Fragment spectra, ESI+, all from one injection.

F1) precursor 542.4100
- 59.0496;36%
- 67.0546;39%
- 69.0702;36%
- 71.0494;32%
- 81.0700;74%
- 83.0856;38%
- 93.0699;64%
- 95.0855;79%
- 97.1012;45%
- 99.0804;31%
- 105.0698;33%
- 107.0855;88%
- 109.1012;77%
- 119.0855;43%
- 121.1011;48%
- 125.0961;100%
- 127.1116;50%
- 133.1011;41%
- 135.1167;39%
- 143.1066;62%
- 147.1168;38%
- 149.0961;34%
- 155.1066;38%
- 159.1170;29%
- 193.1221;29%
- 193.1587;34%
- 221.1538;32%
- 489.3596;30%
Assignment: By mass alone: 159.1170 C12H15+, 119.0855 C9H11+, 109.1012 C8H13+, 107.0855 C8H11+, 105.0698 C8H9+, 97.1012 C7H13+, 95.0855 C7H11+, 93.0699 C7H9+, 83.0856 C6H11+, 81.0700 C6H9+, 69.0702 C5H9+, 67.0546 C5H7+, 59.0496 C3H7O+. Eluted at 5.2 min.

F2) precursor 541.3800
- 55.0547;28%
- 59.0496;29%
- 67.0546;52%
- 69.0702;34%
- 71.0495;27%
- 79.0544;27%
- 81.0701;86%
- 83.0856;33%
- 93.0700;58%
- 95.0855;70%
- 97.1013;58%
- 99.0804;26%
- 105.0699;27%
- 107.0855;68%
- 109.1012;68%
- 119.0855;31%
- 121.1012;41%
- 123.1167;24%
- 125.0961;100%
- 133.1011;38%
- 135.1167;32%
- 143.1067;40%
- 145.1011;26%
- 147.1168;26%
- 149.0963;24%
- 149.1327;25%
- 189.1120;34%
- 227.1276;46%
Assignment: By mass alone: 149.1327 C11H17+, 123.1167 C9H15+, 119.0855 C9H11+, 109.1012 C8H13+, 107.0855 C8H11+, 105.0699 C8H9+, 97.1013 C7H13+, 95.0855 C7H11+, 93.0700 C7H9+, 83.0856 C6H11+, 81.0701 C6H9+, 79.0544 C6H7+, 71.0495 C4H7O+, 69.0702 C5H9+, 67.0546 C5H7+, 59.0496 C3H7O+, 55.0547 C4H7+. Eluted at 5.1 min.

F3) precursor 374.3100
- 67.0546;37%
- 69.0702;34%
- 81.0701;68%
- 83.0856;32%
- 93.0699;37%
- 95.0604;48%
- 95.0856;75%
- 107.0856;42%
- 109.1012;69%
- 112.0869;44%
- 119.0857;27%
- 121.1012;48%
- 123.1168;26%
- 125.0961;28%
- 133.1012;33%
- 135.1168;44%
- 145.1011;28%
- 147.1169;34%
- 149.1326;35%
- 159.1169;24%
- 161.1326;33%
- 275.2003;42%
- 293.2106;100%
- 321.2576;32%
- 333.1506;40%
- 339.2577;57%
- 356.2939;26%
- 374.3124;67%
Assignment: By mass alone: 161.1326 C12H17+, 159.1169 C12H15+, 149.1326 C11H17+, 123.1168 C9H15+, 119.0857 C9H11+, 109.1012 C8H13+, 107.0856 C8H11+, 95.0856 C7H11+, 95.0604 C5H7N2+, 93.0699 C7H9+, 83.0856 C6H11+, 81.0701 C6H9+, 69.0702 C5H9+, 67.0546 C5H7+. Eluted at 5.2 min.

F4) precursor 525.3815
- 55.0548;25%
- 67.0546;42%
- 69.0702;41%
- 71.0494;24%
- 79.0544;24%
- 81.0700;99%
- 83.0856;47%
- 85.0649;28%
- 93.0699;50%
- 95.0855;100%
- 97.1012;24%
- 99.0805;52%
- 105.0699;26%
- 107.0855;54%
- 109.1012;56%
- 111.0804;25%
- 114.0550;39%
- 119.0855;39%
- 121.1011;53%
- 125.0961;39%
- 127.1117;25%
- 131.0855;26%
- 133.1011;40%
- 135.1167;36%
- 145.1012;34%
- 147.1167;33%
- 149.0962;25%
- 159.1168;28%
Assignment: Ion formula probably C30H53O7+. Eluted at 5.1 min.
Fragment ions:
- m/z 159.1168 C12H15+
- m/z 149.0962 C10H13O+
- m/z 131.0855 C10H11+
- m/z 127.1117 C8H15O+
- m/z 119.0855 C9H11+
- m/z 111.0804 C7H11O+
- m/z 109.1012 C8H13+
- m/z 107.0855 C8H11+
- m/z 105.0699 C8H9+
- m/z 99.0805 C6H11O+
- m/z 97.1012 C7H13+
- m/z 95.0855 C7H11+
- m/z 93.0699 C7H9+
- m/z 85.0649 C5H9O+
- m/z 83.0856 C6H11+
- m/z 81.0700 C6H9+
- m/z 79.0544 C6H7+
- m/z 71.0494 C4H7O+
- m/z 69.0702 C5H9+
- m/z 67.0546 C5H7+
- m/z 55.0548 C4H7+
Possible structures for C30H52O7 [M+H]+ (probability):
- Cubensic acid, CCC(C)CC(C=C(C)C(O)C(C)C=CC(O)C(C)C=CC(O)C(C)C=C(C)C(O)C(C)C(=O)O)CO 0.10
- other 0.90

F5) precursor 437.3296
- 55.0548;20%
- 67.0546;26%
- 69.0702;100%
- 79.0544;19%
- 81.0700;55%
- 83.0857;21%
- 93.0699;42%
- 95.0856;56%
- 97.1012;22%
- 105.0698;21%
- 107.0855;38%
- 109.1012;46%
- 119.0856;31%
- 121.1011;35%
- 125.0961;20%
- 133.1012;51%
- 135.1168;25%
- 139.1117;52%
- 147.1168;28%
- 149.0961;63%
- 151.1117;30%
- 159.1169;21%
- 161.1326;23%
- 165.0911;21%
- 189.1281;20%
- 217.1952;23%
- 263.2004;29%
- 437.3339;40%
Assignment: By mass alone: 161.1326 C12H17+, 159.1169 C12H15+, 119.0856 C9H11+, 109.1012 C8H13+, 107.0855 C8H11+, 105.0698 C8H9+, 97.1012 C7H13+, 95.0856 C7H11+, 93.0699 C7H9+, 83.0857 C6H11+, 81.0700 C6H9+, 79.0544 C6H7+, 69.0702 C5H9+, 67.0546 C5H7+, 55.0548 C4H7+. Eluted at 5.1 min.

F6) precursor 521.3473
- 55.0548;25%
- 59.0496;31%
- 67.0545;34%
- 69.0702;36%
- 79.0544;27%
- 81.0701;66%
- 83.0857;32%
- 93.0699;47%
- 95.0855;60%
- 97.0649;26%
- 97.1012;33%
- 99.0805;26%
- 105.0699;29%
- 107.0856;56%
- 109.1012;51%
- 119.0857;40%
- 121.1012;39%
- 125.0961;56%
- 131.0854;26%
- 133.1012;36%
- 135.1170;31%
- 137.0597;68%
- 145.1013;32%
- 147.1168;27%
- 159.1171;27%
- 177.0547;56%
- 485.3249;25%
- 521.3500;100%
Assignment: Ion formula probably C30H49O7+. A better scan would help confirm this. Eluted at 4.9 min.
Fragment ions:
- m/z 521.3500 C30H49O7+ (precursor)
- m/z 485.3249 C30H45O5+ loss of 2 H2O
- m/z 177.0547 C10H9O3+
- m/z 159.1171 C12H15+
- m/z 137.0597 C8H9O2+
- m/z 131.0854 C10H11+
- m/z 119.0857 C9H11+
- m/z 109.1012 C8H13+
- m/z 107.0856 C8H11+
- m/z 105.0699 C8H9+
- m/z 99.0805 C6H11O+
- m/z 97.1012 C7H13+
- m/z 97.0649 C6H9O+
- m/z 95.0855 C7H11+
- m/z 93.0699 C7H9+
- m/z 83.0857 C6H11+
- m/z 81.0701 C6H9+
- m/z 79.0544 C6H7+
- m/z 69.0702 C5H9+
- m/z 67.0545 C5H7+
- m/z 59.0496 C3H7O+
- m/z 55.0548 C4H7+

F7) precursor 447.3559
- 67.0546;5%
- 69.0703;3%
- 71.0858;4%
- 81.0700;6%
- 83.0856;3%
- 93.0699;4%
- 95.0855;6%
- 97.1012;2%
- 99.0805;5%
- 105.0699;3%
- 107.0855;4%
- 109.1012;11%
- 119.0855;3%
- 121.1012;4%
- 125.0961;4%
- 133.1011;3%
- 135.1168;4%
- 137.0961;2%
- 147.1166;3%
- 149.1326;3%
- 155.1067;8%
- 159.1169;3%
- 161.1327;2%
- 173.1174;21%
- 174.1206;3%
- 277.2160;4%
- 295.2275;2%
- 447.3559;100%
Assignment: By mass alone: 161.1327 C12H17+, 159.1169 C12H15+, 149.1326 C11H17+, 119.0855 C9H11+, 109.1012 C8H13+, 107.0855 C8H11+, 105.0699 C8H9+, 97.1012 C7H13+, 95.0855 C7H11+, 93.0699 C7H9+, 83.0856 C6H11+, 81.0700 C6H9+, 71.0858 C5H11+, 69.0703 C5H9+, 67.0546 C5H7+. Tentative formulas, best first: C27H47N2O3+ (96% of fragment height). Eluted at 5.2 min.

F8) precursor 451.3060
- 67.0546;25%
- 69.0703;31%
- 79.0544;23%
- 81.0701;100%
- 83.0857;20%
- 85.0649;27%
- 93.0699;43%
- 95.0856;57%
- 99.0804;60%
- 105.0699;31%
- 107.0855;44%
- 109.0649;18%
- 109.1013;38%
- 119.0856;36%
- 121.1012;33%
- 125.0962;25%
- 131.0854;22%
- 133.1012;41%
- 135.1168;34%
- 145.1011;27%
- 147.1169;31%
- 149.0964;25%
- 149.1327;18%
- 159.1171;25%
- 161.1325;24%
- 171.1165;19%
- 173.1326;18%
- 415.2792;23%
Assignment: Ion C26H43O6+, likely [M+H]+ of C26H42O6; structure open. Eluted at 4.8 min.
Fragment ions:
- m/z 173.1326 C13H17+
- m/z 171.1165 C13H15+
- m/z 161.1325 C12H17+
- m/z 159.1171 C12H15+
- m/z 149.1327 C11H17+
- m/z 149.0964 C10H13O+
- m/z 131.0854 C10H11+
- m/z 119.0856 C9H11+
- m/z 109.1013 C8H13+
- m/z 109.0649 C7H9O+
- m/z 107.0855 C8H11+
- m/z 105.0699 C8H9+
- m/z 99.0804 C6H11O+
- m/z 95.0856 C7H11+
- m/z 93.0699 C7H9+
- m/z 85.0649 C5H9O+
- m/z 83.0857 C6H11+
- m/z 81.0701 C6H9+
- m/z 79.0544 C6H7+
- m/z 69.0703 C5H9+
- m/z 67.0546 C5H7+

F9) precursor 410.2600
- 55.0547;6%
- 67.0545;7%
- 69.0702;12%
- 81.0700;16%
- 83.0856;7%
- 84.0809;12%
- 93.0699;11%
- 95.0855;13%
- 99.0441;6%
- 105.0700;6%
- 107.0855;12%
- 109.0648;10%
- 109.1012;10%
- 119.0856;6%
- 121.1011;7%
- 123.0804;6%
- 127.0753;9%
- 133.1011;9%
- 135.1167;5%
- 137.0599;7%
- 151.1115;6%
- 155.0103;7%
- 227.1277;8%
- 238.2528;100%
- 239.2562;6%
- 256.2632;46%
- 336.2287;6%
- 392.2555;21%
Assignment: By mass alone: 119.0856 C9H11+, 109.1012 C8H13+, 107.0855 C8H11+, 105.0700 C8H9+, 95.0855 C7H11+, 93.0699 C7H9+, 84.0809 C5H10N+, 83.0856 C6H11+, 81.0700 C6H9+, 69.0702 C5H9+, 67.0545 C5H7+, 55.0547 C4H7+. Eluted at 4.9 min.

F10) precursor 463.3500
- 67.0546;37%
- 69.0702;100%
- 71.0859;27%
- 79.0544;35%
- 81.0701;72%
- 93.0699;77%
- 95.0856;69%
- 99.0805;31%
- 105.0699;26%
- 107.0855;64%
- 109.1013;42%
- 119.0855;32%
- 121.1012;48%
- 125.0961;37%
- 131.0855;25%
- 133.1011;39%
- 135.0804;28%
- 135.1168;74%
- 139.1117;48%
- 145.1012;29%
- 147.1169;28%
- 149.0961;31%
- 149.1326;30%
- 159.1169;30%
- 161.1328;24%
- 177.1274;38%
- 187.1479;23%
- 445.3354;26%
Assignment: By mass alone: 161.1328 C12H17+, 159.1169 C12H15+, 149.1326 C11H17+, 131.0855 C10H11+, 119.0855 C9H11+, 109.1013 C8H13+, 107.0855 C8H11+, 105.0699 C8H9+, 95.0856 C7H11+, 93.0699 C7H9+, 81.0701 C6H9+, 79.0544 C6H7+, 71.0859 C5H11+, 69.0702 C5H9+, 67.0546 C5H7+. Eluted at 5.1 min.

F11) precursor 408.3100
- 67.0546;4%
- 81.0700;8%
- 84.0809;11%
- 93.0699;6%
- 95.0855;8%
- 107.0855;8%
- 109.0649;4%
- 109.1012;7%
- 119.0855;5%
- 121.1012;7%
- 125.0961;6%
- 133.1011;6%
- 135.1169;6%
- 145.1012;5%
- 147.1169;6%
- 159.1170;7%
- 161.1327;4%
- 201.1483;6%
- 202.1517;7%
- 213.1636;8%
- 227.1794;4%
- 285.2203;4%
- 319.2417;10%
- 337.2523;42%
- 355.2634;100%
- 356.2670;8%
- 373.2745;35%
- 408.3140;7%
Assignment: [M+NH4]+ of C24H38O4; a weak lead is 7alpha-hydroxy-3-oxo-5beta-cholan-24-oate, CC(CCC(=O)O)C1CCC2C3C(O)CC4CC(=O)CCC4(C)C3CCC12C or something close to it. Likely class: Steroids and steroid derivatives. Eluted at 5.0 min.
Fragment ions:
- m/z 408.3140 C24H42NO4+ (precursor)
- m/z 373.2745 C24H37O3+ loss of H2O + NH3
- m/z 355.2634 C24H35O2+ loss of 2 H2O + NH3
- m/z 337.2523 C24H33O+ loss of H9NO3
- m/z 319.2417 C24H31+ loss of H11NO4
- m/z 213.1636 C16H21+
- m/z 201.1483 C11H21O3+
- m/z 161.1327 C12H17+
- m/z 159.1170 C12H15+
- m/z 119.0855 C9H11+
- m/z 109.1012 C8H13+
- m/z 109.0649 C7H9O+
- m/z 107.0855 C8H11+
- m/z 95.0855 C7H11+
- m/z 93.0699 C7H9+
- m/z 81.0700 C6H9+
- m/z 67.0546 C5H7+
Possible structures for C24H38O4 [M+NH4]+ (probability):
- Apocholic acid, CC(CCC(=O)O)C1CCC2=C3CCC4CC(O)CCC4(C)C3CC(O)C21C 0.30
- 7alpha-hydroxy-3-oxo-5beta-cholan-24-oate, CC(CCC(=O)O)C1CCC2C3C(O)CC4CC(=O)CCC4(C)C3CCC12C 0.12
- other 0.58

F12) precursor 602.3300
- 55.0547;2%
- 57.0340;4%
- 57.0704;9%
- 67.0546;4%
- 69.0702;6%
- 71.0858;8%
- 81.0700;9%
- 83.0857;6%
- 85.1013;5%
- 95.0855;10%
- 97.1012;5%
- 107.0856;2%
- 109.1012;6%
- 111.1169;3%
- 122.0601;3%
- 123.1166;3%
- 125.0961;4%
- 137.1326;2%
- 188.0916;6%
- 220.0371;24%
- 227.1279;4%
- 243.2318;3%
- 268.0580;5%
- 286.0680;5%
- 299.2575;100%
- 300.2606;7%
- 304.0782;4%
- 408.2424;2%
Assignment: By mass alone: 109.1012 C8H13+, 97.1012 C7H13+, 95.0855 C7H11+, 85.1013 C6H13+, 83.0857 C6H11+, 81.0700 C6H9+, 71.0858 C5H11+, 69.0702 C5H9+, 57.0704 C4H9+. Eluted at 4.8 min.

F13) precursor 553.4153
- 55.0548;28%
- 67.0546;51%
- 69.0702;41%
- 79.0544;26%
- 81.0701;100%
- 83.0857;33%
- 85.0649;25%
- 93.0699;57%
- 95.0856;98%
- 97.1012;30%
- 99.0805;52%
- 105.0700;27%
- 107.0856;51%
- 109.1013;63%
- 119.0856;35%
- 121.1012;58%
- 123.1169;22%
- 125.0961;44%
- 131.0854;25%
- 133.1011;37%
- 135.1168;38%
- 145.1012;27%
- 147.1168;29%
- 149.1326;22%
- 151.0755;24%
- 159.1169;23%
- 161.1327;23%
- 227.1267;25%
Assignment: By mass alone: 161.1327 C12H17+, 159.1169 C12H15+, 149.1326 C11H17+, 131.0854 C10H11+, 123.1169 C9H15+, 119.0856 C9H11+, 109.1013 C8H13+, 107.0856 C8H11+, 105.0700 C8H9+, 97.1012 C7H13+, 95.0856 C7H11+, 93.0699 C7H9+, 83.0857 C6H11+, 81.0701 C6H9+, 79.0544 C6H7+, 69.0702 C5H9+, 67.0546 C5H7+, 55.0548 C4H7+. Tentative formulas, best first: C38H53N2O+ (100% of fragment height). Eluted at 5.2 min.

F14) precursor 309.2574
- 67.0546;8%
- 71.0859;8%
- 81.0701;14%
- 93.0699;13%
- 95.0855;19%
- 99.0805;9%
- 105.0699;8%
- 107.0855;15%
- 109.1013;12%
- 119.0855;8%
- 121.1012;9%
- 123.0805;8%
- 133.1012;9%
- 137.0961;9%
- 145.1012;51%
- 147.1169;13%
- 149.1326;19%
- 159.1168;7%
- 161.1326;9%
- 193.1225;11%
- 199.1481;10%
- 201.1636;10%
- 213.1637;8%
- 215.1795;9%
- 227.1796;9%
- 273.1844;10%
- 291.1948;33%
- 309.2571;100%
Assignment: Ion formula probably C23H33+. Possibly formed in the source. Eluted at 4.8 min.
Fragment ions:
- m/z 309.2571 C23H33+ (precursor)
- m/z 227.1796 C17H23+ loss of C6H10
- m/z 215.1795 C16H23+ loss of C7H10
- m/z 213.1637 C16H21+ loss of C7H12
- m/z 201.1636 C15H21+
- m/z 199.1481 C15H19+
- m/z 161.1326 C12H17+
- m/z 159.1168 C12H15+
- m/z 149.1326 C11H17+
- m/z 119.0855 C9H11+
- m/z 109.1013 C8H13+
- m/z 107.0855 C8H11+
- m/z 105.0699 C8H9+
- m/z 95.0855 C7H11+
- m/z 93.0699 C7H9+
- m/z 81.0701 C6H9+
- m/z 71.0859 C5H11+
- m/z 67.0546 C5H7+

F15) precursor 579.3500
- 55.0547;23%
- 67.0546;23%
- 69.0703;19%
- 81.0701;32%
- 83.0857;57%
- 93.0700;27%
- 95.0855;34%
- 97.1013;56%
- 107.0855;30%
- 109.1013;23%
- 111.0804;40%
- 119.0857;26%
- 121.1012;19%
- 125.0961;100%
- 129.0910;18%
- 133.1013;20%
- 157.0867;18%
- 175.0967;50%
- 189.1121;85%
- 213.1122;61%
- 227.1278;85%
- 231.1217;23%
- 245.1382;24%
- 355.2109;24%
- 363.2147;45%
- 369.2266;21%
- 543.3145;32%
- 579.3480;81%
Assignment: By mass alone: 157.0867 C8H13O3+, 119.0857 C9H11+, 109.1013 C8H13+, 107.0855 C8H11+, 97.1013 C7H13+, 95.0855 C7H11+, 93.0700 C7H9+, 83.0857 C6H11+, 81.0701 C6H9+, 69.0703 C5H9+, 67.0546 C5H7+, 55.0547 C4H7+. Tentative formulas, best first: C32H51O9+ (96% of fragment height). Eluted at 4.8 min.

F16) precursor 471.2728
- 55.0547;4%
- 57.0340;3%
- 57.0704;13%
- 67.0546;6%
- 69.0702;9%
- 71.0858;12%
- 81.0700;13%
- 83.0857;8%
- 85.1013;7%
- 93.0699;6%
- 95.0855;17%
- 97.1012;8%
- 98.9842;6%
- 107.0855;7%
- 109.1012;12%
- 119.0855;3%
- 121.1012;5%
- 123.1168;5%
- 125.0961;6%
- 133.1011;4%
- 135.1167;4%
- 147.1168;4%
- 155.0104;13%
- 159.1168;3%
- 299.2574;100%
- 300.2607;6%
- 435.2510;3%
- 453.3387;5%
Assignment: Probably LPG 15:0, C21H43O9P, as [M+H]+. Eluted at 5.0 min.
Fragment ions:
- m/z 299.2574 C18H35O3+
- m/z 155.0104 C3H8O5P+
- m/z 123.1168 C9H15+
- m/z 109.1012 C8H13+
- m/z 107.0855 C8H11+
- m/z 98.9842 H4O4P+
- m/z 97.1012 C7H13+
- m/z 95.0855 C7H11+
- m/z 93.0699 C7H9+
- m/z 85.1013 C6H13+
- m/z 83.0857 C6H11+
- m/z 81.0700 C6H9+
- m/z 71.0858 C5H11+
- m/z 69.0702 C5H9+
- m/z 67.0546 C5H7+
- m/z 57.0704 C4H9+
- m/z 55.0547 C4H7+

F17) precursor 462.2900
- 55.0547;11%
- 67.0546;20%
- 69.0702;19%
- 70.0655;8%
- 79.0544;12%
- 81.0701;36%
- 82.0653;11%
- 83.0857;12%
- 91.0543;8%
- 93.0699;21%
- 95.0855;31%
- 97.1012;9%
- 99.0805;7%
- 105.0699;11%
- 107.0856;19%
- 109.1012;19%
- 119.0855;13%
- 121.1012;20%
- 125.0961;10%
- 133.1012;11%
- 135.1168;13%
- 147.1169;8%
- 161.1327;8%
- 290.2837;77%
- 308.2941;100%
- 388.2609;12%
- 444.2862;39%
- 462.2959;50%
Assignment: By mass alone: 161.1327 C12H17+, 119.0855 C9H11+, 109.1012 C8H13+, 107.0856 C8H11+, 105.0699 C8H9+, 97.1012 C7H13+, 95.0855 C7H11+, 93.0699 C7H9+, 91.0543 C7H7+, 83.0857 C6H11+, 82.0653 C5H8N+, 81.0701 C6H9+, 79.0544 C6H7+, 70.0655 C4H8N+, 69.0702 C5H9+, 67.0546 C5H7+, 55.0547 C4H7+. Eluted at 5.1 min.

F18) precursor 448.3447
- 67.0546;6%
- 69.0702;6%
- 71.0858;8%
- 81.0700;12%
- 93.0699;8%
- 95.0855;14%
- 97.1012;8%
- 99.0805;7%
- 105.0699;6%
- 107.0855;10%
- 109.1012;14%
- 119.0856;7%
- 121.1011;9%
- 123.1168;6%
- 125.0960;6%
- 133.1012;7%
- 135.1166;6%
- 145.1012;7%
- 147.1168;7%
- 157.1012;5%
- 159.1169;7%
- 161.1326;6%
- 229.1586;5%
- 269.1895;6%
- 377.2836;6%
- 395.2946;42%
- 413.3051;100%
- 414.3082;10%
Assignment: [M+NH4]+ of C27H42O4; a weak lead is CC(CCCC(C)C1CCC2C3C(O)CC4=CC(=O)CCC4(C)C3CCC12C)C(=O)O or something close to it. Likely class: Steroids and steroid derivatives. Eluted at 5.3 min.
Fragment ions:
- m/z 413.3051 C27H41O3+ loss of H2O + NH3
- m/z 395.2946 C27H39O2+ loss of 2 H2O + NH3
- m/z 377.2836 C27H37O+ loss of H9NO3
- m/z 229.1586 C16H21O+
- m/z 161.1326 C12H17+
- m/z 159.1169 C12H15+
- m/z 157.1012 C12H13+
- m/z 123.1168 C9H15+
- m/z 119.0856 C9H11+
- m/z 109.1012 C8H13+
- m/z 107.0855 C8H11+
- m/z 105.0699 C8H9+
- m/z 99.0805 C6H11O+
- m/z 97.1012 C7H13+
- m/z 95.0855 C7H11+
- m/z 93.0699 C7H9+
- m/z 81.0700 C6H9+
- m/z 71.0858 C5H11+
- m/z 69.0702 C5H9+
- m/z 67.0546 C5H7+
Possible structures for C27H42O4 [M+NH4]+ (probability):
- CC(CCCC(C)C1CCC2C3C(O)CC4=CC(=O)CCC4(C)C3CCC12C)C(=O)O 0.27
- other 0.73

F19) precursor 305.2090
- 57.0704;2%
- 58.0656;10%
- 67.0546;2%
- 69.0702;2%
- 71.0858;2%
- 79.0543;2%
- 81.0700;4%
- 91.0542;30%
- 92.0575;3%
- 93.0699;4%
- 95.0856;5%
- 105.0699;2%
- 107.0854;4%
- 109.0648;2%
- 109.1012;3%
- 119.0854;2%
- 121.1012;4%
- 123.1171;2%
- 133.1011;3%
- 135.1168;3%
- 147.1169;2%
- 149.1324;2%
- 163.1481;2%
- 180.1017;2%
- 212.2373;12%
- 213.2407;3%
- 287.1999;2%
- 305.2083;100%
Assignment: Ion C17H30NaO3+, likely [M+Na]+ of C17H30O3; structure open. Eluted at 5.3 min.
Fragment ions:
- m/z 305.2083 C17H30NaO3+ (precursor)
- m/z 287.1999 C17H28NaO2+ loss of H2O
- m/z 163.1481 C12H19+
- m/z 149.1324 C11H17+
- m/z 123.1171 C9H15+
- m/z 119.0854 C9H11+
- m/z 109.1012 C8H13+
- m/z 109.0648 C7H9O+
- m/z 107.0854 C8H11+
- m/z 105.0699 C8H9+
- m/z 95.0856 C7H11+
- m/z 93.0699 C7H9+
- m/z 91.0542 C7H7+
- m/z 81.0700 C6H9+
- m/z 79.0543 C6H7+
- m/z 71.0858 C5H11+
- m/z 69.0702 C5H9+
- m/z 67.0546 C5H7+
- m/z 57.0704 C4H9+

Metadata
Species: Homo sapiens
MS platform: Q Exactive
Study design: Metabolomics of human urine, feces and swabs of skin, oral, nasal, anal and vaginal sites from women living along an urbanization gradient, from jungle villages to the city. The design compares rural and urban living within each body site.
Material: feces
Extract: ethanol-water (9:1)
Method: C18 positive ESI, Q Exactive
Clinical group: healthy
Dataset: Amerindians UrbanizationGradient
